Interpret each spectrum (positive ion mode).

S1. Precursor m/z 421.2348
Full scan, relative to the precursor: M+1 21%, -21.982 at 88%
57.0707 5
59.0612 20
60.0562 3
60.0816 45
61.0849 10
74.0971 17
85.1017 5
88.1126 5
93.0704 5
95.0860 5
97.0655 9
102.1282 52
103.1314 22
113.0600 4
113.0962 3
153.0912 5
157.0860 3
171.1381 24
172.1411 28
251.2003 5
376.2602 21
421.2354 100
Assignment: Composition C22H38KO5+; not identified further. This ion alone may not settle the call. Much of the strong signal is not assigned to this ion. Retention 184 s. Collision energy 30.

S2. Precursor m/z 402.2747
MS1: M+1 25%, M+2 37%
60.0816 34 C3H10N+
71.0863 22 C5H11+
74.0972 10 C4H12N+
81.0705 8 C6H9+
85.1018 28 C6H13+
88.1127 15 C5H14N+
95.0861 11 C7H11+
97.1017 20 C7H13+
99.0809 32 C6H11O+
102.1282 70 C6H16N+
109.1016 10 C8H13+
113.0964 29 C7H13O+
121.1014 9 C9H13+
125.0963 30 C8H13O+
134.0603 19 C8H8NO+
134.0714 100 C7H8N3+
135.1169 10 C10H15+
189.1121 15
206.1540 24 C13H20NO+
246.1488 11 C15H20NO2+
251.2005 14 C16H27O2+
260.1644 11 C16H22NO2+
Assignment: C23H36N3O3+; most likely C23H35N3O3 as [M+H]+. No structure assigned. Retention 149 s. Collision energy 30.

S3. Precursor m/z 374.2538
57.0707 4 C4H9+
60.0816 31 C3H10N+
74.0971 39 C4H12N+
85.1018 9 C6H13+
88.1127 31 C5H14N+
91.0547 4 C7H7+
102.1282 100 C6H16N+
119.0494 9 C8H7O+
155.0703 8 C8H11O3+
173.0809 9 C8H13O4+
285.2059 30 C16H29O4+ (C3H7NO2 lost)
Assignment: Tentative composition C19H36NO6+. The spectrum may be mixed. Retention 139 s. Collision energy 30.

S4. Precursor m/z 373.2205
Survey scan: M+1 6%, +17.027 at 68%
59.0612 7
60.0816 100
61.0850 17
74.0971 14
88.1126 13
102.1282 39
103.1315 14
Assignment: Tentative composition C22H30NO4+. What was isolated is the M+1 isotope of that ion. Retention 168 s. Collision energy 30.

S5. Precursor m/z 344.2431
60.0816 46 C3H10N+
74.0971 21 C4H12N+
85.0290 100 C4H5O2+
85.1018 6 C6H13+
88.1127 20 C5H14N+
95.0861 5 C7H11+
102.1282 60 C6H16N+
109.1016 4
183.1743 5 C12H23O+
240.2327 3
241.2357 11
243.0585 3
285.2061 10 C16H29O4+ (C2H5NO lost)
327.0780 11
Assignment: Tentatively the lipid CAR 11:1;O (C18H33NO5, [M+H]+). The spectrum may be mixed. Retention 142 s. Collision energy 30.

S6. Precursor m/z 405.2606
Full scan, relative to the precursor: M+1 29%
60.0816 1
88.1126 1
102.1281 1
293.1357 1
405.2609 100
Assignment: Composition C22H38NaO5+; not identified further. This ion alone may not settle the call. Retention 184 s. Collision energy 30.

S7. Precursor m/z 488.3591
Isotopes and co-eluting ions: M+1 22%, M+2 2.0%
57.0707 43 C4H9+ (piece *C(C)(C)C)
87.0447 7 C4H7O2+
89.0603 100
121.0650 38 C8H9O+
133.0860 66
147.0805 9 C10H11O+
165.0911 43 C10H13O2+
177.1122 13
209.1173 15 C12H17O3+
233.1900 23 C16H25O+ (piece *CCOc1ccc(C(C)(C)CC(C)(C)C)cc1)
277.2162 31
359.2063 11 C18H31O7+ (piece *c1ccc(OCCOCCOCCOCCOCCOCCO)cc1)
Assignment: Likely CC(C)(C)CC(C)(C)c1ccc(OCCOCCOCCOCCOCCOCCO)cc1 (C26H46O7, [M+NH4]+). Class: Benzene and substituted derivatives. Retention 176 s. Collision energy 30.
Possible structures for C26H46O7 [M+NH4]+ (probability): 77% CC(C)(C)CC(C)(C)c1ccc(OCCOCCOCCOCCOCCOCCO)cc1 | 23% not listed

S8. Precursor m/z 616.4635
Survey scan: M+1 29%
57.0344 8 C3H5O+
59.0500 100 C3H7O+
99.0810 3
115.0757 5 C6H11O2+
117.0913 34 C6H13O2+
175.1330 5 C9H19O3+
Assignment: Likely PPG (10), CC(O)COC(C)COC(C)COC(C)COC(C)COC(C)COC(C)COC(C)COC(C)COC(C)CO (C30H62O11, [M+NH4]+). Retention 130 s. Collision energy 30.
Possible structures for C30H62O11 [M+NH4]+ (probability): 81% PPG (10), CC(O)COC(C)COC(C)COC(C)COC(C)COC(C)COC(C)COC(C)COC(C)COC(C)CO | 6% CC(O)COC(C)COC(C)COC(C)COC(C)COCC(C)OCC(C)OCC(C)OCC(C)OCC(C)O | 13% not listed

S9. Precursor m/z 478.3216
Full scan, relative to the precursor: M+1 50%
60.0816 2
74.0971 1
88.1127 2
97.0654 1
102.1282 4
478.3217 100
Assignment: Small ions: 102.1282 C6H16N+, 97.0654 C6H9O+, 88.1127 C5H14N+, 74.0971 C4H12N+. Retention 149 s. Collision energy 30.

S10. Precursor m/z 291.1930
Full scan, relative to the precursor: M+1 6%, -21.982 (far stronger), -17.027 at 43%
57.0707 3 C4H9+
60.0815 4
69.0706 2 C5H9+
70.0297 2
81.0705 3 C6H9+
95.0860 3 C7H11+
97.0652 4 C6H9O+
101.0600 4 C5H9O2+
102.1282 3
109.1017 6 C8H13+
111.0445 2 C6H7O2+
121.1012 4 C9H13+
123.0806 3 C8H11O+
127.0755 3 C7H11O2+
128.0788 3
165.0909 3 C10H13O2+
169.0860 5 C9H13O3+
170.0893 10
179.1064 3 C11H15O2+
228.1310 4
245.1901 3
291.1931 100 precursor
Assignment: C16H28NaO3+; most likely C16H28O3 as [M+Na]+. No structure assigned. This ion alone may not settle the call. Retention 166 s. Collision energy 30.

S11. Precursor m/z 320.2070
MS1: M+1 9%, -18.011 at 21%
57.0707 4 C4H9+
58.0659 5
60.0816 39
69.0706 7 C5H9+
71.0499 80 C4H7O+
74.0971 17
95.0861 7 C7H11+
97.0653 20 C6H9O+
99.0445 12 C5H7O2+
99.0809 4 C6H11O+
101.0601 11 C5H9O2+
102.1281 8
107.0495 9 C7H7O+
109.0652 5 C7H9O+
111.1172 17 C8H15+
113.0600 8 C6H9O2+
115.0757 8 C6H11O2+
123.0805 7 C8H11O+
125.0599 8 C7H9O2+
127.0755 4 C7H11O2+
212.2373 10
215.1279 100 C11H19O4+
Assignment: Tentative composition C15H30NO6+. Retention 150 s. Collision energy 30.

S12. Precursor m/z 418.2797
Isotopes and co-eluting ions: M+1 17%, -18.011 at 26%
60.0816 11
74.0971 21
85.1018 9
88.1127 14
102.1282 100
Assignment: Ranked ion formulas (unconfirmed): C21H40NO7+, score 0.90. Assuming C21H40NO7+: peaks explained: 102.1282 C6H16N+, 88.1127 C5H14N+, 85.1018 C6H13+, 74.0971 C4H12N+, 60.0816 C3H10N+. Retention 191 s. Collision energy 30.

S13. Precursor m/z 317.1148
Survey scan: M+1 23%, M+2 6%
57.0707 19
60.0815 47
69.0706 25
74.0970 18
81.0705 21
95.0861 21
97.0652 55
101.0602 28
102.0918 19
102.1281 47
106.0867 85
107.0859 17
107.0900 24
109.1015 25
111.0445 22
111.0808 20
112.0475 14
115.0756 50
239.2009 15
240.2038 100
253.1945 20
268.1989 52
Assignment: Composition C16H22KO4+; not identified further. This ion alone may not settle the call. Retention 182 s. Collision energy 30.

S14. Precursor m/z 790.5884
57.0344 11 C3H5O+
59.0500 100 C3H7O+
99.0809 4
115.0756 6 C6H11O2+
117.0913 27 C6H13O2+
175.1328 5 C9H19O3+
Assignment: Likely CC(O)COC(C)COC(C)COC(C)COC(C)COC(C)COC(C)COC(C)COC(C)COC(C)COC(C)COC(C)COC(C)CO (C39H80O14, [M+NH4]+). Retention 152 s. Collision energy 30.
Possible structures for C39H80O14 [M+NH4]+ (probability): 77% CC(O)COC(C)COC(C)COC(C)COC(C)COC(C)COC(C)COC(C)COC(C)COC(C)COC(C)COC(C)COC(C)CO | 23% not listed

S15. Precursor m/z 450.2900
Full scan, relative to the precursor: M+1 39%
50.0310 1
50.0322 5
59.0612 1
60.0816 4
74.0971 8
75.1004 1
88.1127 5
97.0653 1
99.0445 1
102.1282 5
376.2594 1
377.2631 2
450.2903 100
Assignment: Small ions: 102.1282 C6H16N+, 99.0445 C5H7O2+, 97.0653 C6H9O+, 88.1127 C5H14N+, 74.0971 C4H12N+. Retention 137 s. Collision energy 30.

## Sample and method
Source: Homo sapiens
Mass spectrometer: Thermo Q Exactive Orbitrap
Study design: Untargeted lipidomics of MiaPaCa-2 pancreatic cancer cells compared between control and cystine limitation stress adapted (CLSA) cells. The study asks how chronic cystine limitation reprograms lipid metabolism.
Material: pancreatic cancer cells
Extract: methanol/MTBE/water lipid extraction (upper MTBE phase)
Strain: MiaPaCa-2
Sample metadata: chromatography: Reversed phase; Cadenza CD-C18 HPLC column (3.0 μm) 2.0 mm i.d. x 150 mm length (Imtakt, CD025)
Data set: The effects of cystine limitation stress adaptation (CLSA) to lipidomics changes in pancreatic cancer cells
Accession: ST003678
